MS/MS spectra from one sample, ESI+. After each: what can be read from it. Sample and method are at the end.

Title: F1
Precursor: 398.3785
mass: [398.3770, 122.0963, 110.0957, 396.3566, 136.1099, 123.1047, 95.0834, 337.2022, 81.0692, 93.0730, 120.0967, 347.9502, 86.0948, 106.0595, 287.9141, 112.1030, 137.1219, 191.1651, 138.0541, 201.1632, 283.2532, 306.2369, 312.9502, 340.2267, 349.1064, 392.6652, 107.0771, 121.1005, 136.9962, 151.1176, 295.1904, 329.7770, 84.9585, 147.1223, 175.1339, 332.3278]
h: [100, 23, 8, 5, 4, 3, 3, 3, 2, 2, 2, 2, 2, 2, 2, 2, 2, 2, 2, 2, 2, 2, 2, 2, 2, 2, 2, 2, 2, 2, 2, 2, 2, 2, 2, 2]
ion: ["C28H48N+ (precursor)", "C8H12N+", "C7H12N+", null, null, null, null, null, "C6H9+", null, null, null, null, null, null, null, null, null, null, "C15H21+", null, null, null, null, null, null, null, "C9H13+", null, null, null, null, null, null, null, null]
Assignment: Best ion formula, uncertain: C28H48N+. A better scan would help confirm this. Estimated probability 0.83. Retention 312 s.
Structure candidates for C28H47N [M+H]+, most likely first: CN=C1C=C2CCC3C(CCC4(C)C(C(C)CCCC(C)C)CCC34)C2(C)CC1 (15%); none of these (85%)

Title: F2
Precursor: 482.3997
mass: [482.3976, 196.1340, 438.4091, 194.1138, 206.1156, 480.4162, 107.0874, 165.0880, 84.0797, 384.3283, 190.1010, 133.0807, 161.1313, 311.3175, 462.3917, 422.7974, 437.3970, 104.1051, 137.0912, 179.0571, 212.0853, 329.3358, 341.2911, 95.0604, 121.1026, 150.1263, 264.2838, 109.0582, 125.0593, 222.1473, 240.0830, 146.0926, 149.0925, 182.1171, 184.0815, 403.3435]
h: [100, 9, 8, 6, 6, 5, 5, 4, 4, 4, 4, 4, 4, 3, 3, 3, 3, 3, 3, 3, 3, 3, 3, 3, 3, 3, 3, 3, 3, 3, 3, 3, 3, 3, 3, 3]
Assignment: Mass differences fit HF to 462.3917, CO2 to 438.4091. Fragments with one fitting formula: 161.1313 C12H17+, 125.0593 C7H9O2+, 95.0604 C5H7N2+. Retention 326 s.

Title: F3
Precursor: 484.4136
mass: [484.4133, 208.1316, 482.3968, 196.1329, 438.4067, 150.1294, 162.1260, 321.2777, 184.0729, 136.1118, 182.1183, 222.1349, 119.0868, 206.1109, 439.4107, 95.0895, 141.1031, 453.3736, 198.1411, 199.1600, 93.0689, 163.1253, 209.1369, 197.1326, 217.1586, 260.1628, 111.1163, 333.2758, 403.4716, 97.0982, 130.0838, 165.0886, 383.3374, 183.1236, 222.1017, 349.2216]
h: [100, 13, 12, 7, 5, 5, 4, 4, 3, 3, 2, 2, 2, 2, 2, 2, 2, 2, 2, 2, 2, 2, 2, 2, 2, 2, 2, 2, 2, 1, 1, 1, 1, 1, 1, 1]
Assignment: Best ion formula, uncertain: C32H54NO2+. Retention 338 s.

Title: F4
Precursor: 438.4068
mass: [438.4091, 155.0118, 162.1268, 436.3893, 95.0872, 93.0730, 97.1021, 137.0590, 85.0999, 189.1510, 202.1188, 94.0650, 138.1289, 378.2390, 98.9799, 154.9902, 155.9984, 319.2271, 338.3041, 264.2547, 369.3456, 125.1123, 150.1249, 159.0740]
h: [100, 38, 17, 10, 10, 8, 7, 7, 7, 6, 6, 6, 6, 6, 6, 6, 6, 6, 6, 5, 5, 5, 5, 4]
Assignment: Fragments with one fitting formula: 162.1268 C11H16N+, 94.0650 C6H8N+. Retention 346 s.

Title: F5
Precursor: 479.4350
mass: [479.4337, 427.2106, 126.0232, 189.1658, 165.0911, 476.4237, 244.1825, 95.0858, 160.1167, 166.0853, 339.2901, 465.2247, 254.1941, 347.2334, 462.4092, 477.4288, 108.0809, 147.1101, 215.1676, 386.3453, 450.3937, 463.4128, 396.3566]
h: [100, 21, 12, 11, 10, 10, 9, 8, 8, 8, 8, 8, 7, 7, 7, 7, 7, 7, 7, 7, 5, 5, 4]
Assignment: Fragments with one fitting formula: 165.0911 C10H13O2+, 108.0809 C7H10N+, 95.0858 C7H11+. Retention 382 s.

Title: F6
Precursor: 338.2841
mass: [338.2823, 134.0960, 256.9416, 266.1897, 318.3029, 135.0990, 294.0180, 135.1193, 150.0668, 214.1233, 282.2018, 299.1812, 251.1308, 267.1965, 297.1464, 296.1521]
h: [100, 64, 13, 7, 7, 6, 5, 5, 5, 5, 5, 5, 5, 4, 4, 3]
ion: ["C24H36N+ (precursor)", "C9H12N+", null, "C19H24N+ (C5H12 lost)", null, null, null, null, null, null, null, null, null, null, null, null]
Assignment: Tentatively CC(C)(C)CC(C)(C)c1ccc(Nc2ccc(C(C)(C)C)cc2)cc1 (C24H35N, [M+H]+). Class: Benzene and substituted derivatives. A better scan would help confirm this. Estimated probability 0.66. Retention 404 s.
Structure candidates for C24H35N [M+H]+, most likely first: CC(C)(C)CC(C)(C)c1ccc(Nc2ccc(C(C)(C)C)cc2)cc1 (66%); none of these (34%)

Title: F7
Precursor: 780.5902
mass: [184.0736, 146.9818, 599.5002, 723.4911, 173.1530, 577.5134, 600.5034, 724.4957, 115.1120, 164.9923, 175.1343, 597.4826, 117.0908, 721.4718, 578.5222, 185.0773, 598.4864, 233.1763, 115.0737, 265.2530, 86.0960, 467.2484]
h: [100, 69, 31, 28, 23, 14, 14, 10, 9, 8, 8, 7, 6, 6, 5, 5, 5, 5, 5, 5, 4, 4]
ion: [null, null, "C39H67O4+", null, "C10H21O2+", null, null, null, "C7H15O+", null, null, "C32H70O7P+", "C6H13O2+", null, null, null, null, null, null, null, "C5H12N+", null]
Assignment: Best ion formula, uncertain: C45H83NO7P+. Retention 425 s.

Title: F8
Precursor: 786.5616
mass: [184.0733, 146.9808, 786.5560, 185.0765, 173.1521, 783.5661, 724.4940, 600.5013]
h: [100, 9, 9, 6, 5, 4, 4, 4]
ion: [null, null, "C43H81NO9P+ (precursor)", null, "C10H21O2+", null, null, null]
Assignment: Best ion formula, uncertain: C43H81NO9P+. Retention 428 s.

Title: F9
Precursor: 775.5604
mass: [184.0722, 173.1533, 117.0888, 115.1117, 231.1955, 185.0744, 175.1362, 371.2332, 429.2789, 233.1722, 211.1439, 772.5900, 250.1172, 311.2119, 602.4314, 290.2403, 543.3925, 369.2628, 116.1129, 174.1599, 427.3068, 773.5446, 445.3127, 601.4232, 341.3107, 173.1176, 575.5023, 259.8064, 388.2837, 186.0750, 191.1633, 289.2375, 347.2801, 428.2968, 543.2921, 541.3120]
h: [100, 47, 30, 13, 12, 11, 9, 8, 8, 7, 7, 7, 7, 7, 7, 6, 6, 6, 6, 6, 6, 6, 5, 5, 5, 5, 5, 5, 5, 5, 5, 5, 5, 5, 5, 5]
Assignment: Fragments with one fitting formula: 174.1599 C8H20N3O+, 173.1533 C10H21O2+, 115.1117 C7H15O+. Retention 430 s.

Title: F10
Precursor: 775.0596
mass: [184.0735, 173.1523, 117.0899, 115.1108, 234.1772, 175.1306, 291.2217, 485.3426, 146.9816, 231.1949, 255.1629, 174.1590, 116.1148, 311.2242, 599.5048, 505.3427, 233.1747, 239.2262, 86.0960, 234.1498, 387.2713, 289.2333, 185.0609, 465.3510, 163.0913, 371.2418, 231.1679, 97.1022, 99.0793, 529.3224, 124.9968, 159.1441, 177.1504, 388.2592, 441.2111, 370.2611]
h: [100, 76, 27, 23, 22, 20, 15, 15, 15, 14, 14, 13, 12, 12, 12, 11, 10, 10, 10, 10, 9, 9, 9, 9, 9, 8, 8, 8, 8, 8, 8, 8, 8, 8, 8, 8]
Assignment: Fragments with one fitting formula: 174.1590 C8H20N3O+, 86.0960 C5H12N+. Retention 431 s.

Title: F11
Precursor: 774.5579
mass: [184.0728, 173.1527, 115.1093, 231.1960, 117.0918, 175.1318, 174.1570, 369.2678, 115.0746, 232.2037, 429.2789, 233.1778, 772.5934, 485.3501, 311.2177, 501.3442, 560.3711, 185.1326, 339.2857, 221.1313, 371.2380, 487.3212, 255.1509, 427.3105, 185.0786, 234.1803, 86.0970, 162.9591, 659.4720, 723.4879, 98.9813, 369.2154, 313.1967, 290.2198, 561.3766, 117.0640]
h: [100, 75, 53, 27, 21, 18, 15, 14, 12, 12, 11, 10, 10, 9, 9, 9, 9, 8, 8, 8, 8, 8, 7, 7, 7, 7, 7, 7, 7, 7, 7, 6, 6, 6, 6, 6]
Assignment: Fragments with one fitting formula: 173.1527 C10H21O2+, 115.0746 C6H11O2+. Retention 435 s.

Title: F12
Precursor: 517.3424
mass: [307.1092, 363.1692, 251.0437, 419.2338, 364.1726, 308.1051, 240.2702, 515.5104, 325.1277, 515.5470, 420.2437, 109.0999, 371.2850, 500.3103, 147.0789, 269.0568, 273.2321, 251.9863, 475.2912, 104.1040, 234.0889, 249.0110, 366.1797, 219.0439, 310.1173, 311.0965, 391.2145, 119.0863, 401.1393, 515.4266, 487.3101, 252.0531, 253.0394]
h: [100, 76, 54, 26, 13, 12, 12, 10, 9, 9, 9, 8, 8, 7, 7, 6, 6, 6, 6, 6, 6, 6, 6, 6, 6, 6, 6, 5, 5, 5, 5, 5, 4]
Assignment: Best ion formula, uncertain: C31H50O4P+. This ion alone may not settle the call. Retention 435 s.

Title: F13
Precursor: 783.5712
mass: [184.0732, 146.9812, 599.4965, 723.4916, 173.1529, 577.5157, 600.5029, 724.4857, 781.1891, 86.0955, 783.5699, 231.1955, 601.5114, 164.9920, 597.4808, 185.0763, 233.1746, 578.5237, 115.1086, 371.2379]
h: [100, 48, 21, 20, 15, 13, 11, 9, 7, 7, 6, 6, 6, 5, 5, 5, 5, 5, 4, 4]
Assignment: Composition C42H82NNaO8P+; not identified further. The selected precursor is its M+1 isotope peak. Estimated probability 0.95. Retention 446 s.

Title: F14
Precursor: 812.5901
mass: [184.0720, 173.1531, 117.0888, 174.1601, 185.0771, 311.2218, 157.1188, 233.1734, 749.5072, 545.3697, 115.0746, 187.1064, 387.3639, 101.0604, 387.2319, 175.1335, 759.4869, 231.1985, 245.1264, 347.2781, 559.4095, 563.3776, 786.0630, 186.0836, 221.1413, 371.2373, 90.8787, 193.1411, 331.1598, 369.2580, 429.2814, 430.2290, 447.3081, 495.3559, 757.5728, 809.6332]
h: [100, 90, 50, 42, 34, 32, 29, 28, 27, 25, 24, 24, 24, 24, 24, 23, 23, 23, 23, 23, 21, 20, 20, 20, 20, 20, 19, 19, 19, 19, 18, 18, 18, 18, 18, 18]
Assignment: Fragments with one fitting formula: 174.1601 C8H20N3O+, 173.1531 C10H21O2+, 115.0746 C6H11O2+. Retention 449 s.

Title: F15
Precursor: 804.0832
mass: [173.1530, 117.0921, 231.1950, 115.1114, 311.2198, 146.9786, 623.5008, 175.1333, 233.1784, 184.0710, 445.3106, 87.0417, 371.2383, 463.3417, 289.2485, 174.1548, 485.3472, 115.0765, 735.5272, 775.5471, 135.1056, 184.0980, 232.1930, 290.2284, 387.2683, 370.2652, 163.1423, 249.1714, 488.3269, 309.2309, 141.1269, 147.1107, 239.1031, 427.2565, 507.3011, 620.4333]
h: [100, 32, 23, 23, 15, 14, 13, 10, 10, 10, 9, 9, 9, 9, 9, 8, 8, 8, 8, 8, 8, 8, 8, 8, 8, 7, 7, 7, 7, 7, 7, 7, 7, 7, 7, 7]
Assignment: Fragments with one fitting formula: 173.1530 C10H21O2+, 141.1269 C9H17O+, 115.1114 C7H15O+. Retention 459 s.

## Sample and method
Organism or sample type: Mus musculus
Mass spectrometer: impact
This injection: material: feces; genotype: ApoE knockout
Dataset: ApoE-Knockout Mice Hypoxia Antibiotics
Repository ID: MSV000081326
